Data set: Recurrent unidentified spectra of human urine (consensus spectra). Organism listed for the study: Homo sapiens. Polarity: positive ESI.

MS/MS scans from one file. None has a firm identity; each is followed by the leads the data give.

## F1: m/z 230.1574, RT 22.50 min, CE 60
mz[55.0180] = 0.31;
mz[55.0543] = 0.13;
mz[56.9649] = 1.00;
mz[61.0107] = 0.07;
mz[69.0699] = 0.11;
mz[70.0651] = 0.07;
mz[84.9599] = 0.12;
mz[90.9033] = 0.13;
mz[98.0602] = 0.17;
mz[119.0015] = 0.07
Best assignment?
Best ion formula, uncertain: C12H24NOS+. This scan alone may not settle the call. Some main peaks are unassigned, so the spectrum may be mixed.

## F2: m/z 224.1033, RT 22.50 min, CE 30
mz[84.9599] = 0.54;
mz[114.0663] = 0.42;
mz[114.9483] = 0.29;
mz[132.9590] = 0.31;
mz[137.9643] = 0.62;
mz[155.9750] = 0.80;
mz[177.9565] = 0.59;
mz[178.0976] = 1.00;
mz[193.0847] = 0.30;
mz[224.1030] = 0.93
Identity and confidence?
Best ion formula, uncertain: C10H14N3O3+. Some main peaks are unassigned, so the spectrum may be mixed.

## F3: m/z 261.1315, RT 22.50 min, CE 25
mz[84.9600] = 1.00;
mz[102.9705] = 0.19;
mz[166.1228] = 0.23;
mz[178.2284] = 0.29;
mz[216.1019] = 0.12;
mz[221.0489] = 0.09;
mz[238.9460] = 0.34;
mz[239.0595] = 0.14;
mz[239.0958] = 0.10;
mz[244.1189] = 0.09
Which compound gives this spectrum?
Ion formula C10H22NaO6+; adduct and structure open. This ion alone may not settle the call. Some main peaks are unassigned, so the spectrum may be mixed.

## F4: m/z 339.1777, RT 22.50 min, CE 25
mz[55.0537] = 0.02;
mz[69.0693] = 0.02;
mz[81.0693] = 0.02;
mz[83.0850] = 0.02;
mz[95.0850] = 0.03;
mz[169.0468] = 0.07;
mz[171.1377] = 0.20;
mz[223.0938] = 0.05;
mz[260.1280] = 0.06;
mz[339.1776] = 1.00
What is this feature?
Best ion formula, uncertain: C16H28NaO6+. Likely class: Fatty Acyls.
Peak assignments: 339.1776: C16H28NaO6+ (precursor); 223.0938: C10H16NaO4+; 171.1377: C10H19O2+; 169.0468: C6H10NaO4+; 95.0850: C7H11+; 83.0850: C6H11+; 81.0693: C6H9+; 69.0693: C5H9+; 55.0537: C4H7+
Candidates for C16H28O6 [M+Na]+, with the chance of each: 6-[4-(2,2-dimethylbutanoyloxy)butoxy]-6-oxohexanoic acid, CCC(C)(C)C(=O)OCCCCOC(=O)CCCCC(=O)O 0.16; 6-(2-octanoyloxyethoxy)-6-oxohexanoic acid, CCCCCCCC(=O)OCCOC(=O)CCCCC(=O)O 0.03; other 0.81

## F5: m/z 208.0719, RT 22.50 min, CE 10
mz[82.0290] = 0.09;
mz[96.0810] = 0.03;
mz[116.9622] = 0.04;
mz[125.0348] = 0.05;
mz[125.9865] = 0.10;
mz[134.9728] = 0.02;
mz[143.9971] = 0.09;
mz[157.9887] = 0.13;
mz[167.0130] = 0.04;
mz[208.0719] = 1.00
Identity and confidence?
Likely formula C9H9N3O3 ([M+H]+, ion C9H10N3O3+).

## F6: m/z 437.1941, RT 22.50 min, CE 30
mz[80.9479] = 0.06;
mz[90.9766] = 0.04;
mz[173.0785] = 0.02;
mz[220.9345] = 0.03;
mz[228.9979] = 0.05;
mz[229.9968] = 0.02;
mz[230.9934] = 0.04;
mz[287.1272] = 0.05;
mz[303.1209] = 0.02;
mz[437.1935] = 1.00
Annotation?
Best ion formula, uncertain: C24H30NaO6+. This scan alone may not settle the call.

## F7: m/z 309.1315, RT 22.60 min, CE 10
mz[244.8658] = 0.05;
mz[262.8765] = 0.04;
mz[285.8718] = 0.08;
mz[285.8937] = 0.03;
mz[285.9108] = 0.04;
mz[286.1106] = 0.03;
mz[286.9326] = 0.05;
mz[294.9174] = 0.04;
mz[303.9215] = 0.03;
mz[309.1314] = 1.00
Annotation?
Unassigned.

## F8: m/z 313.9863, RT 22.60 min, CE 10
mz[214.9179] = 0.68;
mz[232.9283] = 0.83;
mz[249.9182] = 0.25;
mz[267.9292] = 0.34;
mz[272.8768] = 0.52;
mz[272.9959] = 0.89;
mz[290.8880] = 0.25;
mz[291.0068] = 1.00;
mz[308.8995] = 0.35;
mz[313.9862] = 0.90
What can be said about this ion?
Likely inorganic or metal-containing ion.

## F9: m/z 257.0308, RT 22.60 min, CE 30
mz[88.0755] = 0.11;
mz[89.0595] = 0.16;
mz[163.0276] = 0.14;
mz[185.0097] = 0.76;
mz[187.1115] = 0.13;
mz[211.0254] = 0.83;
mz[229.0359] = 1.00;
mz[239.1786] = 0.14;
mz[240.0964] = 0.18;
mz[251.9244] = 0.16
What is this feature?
Likely inorganic or metal-containing ion. This scan alone may not settle the call.

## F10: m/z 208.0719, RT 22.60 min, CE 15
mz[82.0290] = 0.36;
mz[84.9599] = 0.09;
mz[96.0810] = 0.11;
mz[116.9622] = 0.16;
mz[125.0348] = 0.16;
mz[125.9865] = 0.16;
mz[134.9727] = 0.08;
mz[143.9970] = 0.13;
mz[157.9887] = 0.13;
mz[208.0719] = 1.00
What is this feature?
Likely formula C9H9N3O3 ([M+H]+, ion C9H10N3O3+).

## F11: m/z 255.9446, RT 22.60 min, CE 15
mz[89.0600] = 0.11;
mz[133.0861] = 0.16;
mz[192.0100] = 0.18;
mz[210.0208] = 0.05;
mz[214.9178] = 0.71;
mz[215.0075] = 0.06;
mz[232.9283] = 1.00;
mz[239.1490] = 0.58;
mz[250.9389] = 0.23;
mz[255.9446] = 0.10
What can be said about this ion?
Likely inorganic or metal-containing ion. This scan alone may not settle the call.

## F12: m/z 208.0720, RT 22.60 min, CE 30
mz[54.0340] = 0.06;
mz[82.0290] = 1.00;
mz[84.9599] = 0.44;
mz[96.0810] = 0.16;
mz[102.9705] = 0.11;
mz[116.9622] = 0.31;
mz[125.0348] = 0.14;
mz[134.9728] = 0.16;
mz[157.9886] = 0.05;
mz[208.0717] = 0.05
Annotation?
Best ion formula, uncertain: C9H10N3O3+.
Peak assignments: 208.0717: C9H10N3O3+ (precursor); 125.0348: C5H5N2O2+ loss of C4H5NO; 96.0810: C6H10N+; 82.0290: C4H4NO+; 54.0340: C3H4N+

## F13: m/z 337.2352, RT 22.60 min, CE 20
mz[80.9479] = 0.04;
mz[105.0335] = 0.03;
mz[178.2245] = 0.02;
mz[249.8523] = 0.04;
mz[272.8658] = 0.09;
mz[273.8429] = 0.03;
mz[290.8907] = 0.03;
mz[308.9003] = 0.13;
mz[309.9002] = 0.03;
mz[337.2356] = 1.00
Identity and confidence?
Ion formula C18H34NaO4+; adduct and structure open. This scan alone may not settle the call.

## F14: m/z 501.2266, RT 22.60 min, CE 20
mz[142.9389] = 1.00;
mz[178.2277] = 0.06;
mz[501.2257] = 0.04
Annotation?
Best ion formula, uncertain: C25H42O4PS2+.

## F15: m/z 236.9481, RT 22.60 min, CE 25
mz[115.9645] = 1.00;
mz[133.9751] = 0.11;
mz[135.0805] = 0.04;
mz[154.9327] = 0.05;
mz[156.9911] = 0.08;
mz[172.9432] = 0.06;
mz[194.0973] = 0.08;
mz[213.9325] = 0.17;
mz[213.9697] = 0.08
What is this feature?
Likely inorganic or metal-containing ion.

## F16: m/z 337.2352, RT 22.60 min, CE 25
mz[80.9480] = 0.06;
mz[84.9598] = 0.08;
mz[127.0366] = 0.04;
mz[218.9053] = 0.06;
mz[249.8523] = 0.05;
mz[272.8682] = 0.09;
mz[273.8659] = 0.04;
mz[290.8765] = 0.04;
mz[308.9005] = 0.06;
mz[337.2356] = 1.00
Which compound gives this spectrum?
Ion formula C18H34NaO4+; adduct and structure open. This scan alone may not settle the call.

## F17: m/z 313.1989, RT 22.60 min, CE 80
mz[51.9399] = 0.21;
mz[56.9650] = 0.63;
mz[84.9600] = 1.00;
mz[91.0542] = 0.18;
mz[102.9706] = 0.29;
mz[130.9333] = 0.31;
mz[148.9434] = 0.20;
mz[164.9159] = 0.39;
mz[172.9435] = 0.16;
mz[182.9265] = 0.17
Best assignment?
Small ions: 91.0542 C7H7+. Often a marker: 91.0542 (benzyl or tropylium); isomers are possible.

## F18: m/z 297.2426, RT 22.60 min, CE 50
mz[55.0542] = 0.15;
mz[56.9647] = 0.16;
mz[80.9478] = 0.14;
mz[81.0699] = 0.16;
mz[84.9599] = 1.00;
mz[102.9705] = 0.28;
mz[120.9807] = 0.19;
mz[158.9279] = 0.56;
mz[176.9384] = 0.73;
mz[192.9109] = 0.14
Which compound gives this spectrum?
Best ion formula, uncertain: C18H33O3+. Some main peaks are unassigned, so the spectrum may be mixed.

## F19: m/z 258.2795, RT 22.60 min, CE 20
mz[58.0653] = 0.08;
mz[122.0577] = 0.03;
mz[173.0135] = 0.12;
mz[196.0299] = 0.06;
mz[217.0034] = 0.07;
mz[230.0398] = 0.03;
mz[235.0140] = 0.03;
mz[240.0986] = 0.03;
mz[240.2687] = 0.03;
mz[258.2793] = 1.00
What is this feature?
Best ion formula, uncertain: C16H36NO+.

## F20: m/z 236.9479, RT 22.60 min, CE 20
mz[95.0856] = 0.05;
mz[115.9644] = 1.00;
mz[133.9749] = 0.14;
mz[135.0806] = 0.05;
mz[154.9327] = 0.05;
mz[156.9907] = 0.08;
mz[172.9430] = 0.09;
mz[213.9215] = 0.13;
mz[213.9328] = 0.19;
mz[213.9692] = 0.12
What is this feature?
Likely inorganic or metal-containing ion.

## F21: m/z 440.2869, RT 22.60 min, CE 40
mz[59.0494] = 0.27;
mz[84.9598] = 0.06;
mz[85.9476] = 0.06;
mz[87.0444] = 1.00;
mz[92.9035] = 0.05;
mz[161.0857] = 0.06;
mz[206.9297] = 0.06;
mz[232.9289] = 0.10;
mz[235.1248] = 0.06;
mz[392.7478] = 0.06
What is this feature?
Small ions: 87.0444 C4H7O2+, 59.0494 C3H7O+.

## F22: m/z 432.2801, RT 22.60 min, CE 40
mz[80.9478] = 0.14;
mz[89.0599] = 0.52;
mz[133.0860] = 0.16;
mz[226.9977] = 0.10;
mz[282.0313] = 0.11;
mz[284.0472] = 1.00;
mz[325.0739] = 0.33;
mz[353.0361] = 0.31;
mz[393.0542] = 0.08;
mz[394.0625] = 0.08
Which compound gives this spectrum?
Ion formula C18H42NO10+; adduct and structure open. This scan alone may not settle the call. Some main peaks are unassigned, so the spectrum may be mixed.

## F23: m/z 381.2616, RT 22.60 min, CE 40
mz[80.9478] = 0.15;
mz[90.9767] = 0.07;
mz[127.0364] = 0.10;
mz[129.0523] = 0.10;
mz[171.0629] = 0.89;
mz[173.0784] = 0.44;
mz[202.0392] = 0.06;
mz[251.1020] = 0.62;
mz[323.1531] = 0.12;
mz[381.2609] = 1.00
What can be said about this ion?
Best ion formula, uncertain: C20H38NaO5+. This ion alone may not settle the call.
Peak assignments: 381.2609: C20H38NaO5+ (precursor); 173.0784: C6H14NaO4+; 171.0629: C6H12NaO4+; 129.0523: C4H10NaO3+; 127.0364: C4H8NaO3+

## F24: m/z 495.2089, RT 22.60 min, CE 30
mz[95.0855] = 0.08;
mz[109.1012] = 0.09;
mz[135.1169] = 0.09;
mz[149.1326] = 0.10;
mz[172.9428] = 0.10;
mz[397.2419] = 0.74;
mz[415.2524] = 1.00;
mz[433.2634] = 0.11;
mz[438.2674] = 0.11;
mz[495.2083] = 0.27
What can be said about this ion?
Losses from the precursor: SO3 to 415.2524. Small ions: 149.1326 C11H17+, 135.1169 C10H15+, 109.1012 C8H13+, 95.0855 C7H11+.

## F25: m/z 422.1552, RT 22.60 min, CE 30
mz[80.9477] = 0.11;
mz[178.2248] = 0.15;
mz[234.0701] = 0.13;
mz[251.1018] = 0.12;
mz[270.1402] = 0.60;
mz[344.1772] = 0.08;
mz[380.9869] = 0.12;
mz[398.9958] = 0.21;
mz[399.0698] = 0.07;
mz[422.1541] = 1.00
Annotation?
[M+H]+ of C20H24FN3O4S; a weak lead is CC(C)c1nc(N(C)S(C)(=O)=O)nc(-c2ccc(F)cc2)c1C=CC1OCCO1 or something close to it. This scan alone may not settle the call.
Peak assignments: 422.1541: C20H25FN3O4S+ (precursor); 344.1772: C19H23FN3O2+ loss of CH2O2S; 270.1402: C16H17FN3+; 251.1018: C13H16FN2S+

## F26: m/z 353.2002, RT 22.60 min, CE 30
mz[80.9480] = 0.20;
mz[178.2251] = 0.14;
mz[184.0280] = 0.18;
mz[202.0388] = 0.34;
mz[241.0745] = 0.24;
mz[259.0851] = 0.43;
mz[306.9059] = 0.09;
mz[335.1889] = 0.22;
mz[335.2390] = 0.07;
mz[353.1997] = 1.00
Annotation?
Losses from the precursor: H2O to 335.1889.

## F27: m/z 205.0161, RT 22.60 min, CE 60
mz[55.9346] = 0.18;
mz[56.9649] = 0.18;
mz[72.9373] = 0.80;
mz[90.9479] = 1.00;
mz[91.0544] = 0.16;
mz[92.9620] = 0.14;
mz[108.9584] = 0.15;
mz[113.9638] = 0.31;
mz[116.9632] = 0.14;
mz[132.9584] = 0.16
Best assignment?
Likely inorganic or metal-containing ion.

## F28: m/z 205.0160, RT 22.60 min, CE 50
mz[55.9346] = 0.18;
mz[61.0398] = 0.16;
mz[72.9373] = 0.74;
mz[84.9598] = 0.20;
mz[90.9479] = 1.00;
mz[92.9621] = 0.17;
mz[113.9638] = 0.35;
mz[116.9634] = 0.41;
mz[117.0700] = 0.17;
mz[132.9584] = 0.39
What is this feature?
Likely inorganic or metal-containing ion.

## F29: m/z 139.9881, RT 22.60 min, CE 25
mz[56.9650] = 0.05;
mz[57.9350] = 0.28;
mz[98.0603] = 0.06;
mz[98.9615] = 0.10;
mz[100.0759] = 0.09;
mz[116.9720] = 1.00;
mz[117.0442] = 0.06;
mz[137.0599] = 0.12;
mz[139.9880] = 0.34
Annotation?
Likely inorganic or metal-containing ion.

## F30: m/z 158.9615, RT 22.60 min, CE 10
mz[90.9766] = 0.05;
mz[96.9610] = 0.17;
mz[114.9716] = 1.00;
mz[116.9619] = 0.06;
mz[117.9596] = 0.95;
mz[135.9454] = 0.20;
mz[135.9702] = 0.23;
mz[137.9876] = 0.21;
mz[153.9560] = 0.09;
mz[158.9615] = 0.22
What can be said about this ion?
Likely inorganic or metal-containing ion.

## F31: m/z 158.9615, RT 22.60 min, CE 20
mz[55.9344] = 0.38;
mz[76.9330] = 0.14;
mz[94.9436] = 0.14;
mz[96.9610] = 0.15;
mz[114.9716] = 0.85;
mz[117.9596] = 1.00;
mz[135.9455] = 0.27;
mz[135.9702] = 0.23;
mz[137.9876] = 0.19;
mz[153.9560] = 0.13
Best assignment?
Likely inorganic or metal-containing ion.

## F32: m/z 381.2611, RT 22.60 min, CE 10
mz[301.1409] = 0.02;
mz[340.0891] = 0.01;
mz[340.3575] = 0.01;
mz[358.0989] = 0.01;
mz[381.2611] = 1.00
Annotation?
Best ion formula, uncertain: C20H38NaO5+. This ion alone may not settle the call.

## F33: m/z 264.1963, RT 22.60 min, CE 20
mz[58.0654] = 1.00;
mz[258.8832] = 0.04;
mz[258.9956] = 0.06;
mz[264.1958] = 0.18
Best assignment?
Likely formula C16H25NO2 ([M+H]+, ion C16H26NO2+).
Peak assignments: 264.1958: C16H26NO2+ (precursor); 58.0654: C3H8N+
Candidates for C16H25NO2 [M+H]+, with the chance of each: Tramadol, COc1cccc(C2(O)CCCCC2CN(C)C)c1 0.42; Desvenlafaxine, CN(C)CC(c1ccc(O)cc1)C1(O)CCCCC1 0.15; CC1CCCC(CN(C)C)C1(O)c1cccc(O)c1 0.05; other 0.38

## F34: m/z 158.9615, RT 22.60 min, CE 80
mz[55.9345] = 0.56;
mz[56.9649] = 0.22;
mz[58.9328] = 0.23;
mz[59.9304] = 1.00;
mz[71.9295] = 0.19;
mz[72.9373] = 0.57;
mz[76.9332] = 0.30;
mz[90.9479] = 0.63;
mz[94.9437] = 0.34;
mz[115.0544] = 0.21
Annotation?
Likely inorganic or metal-containing ion.
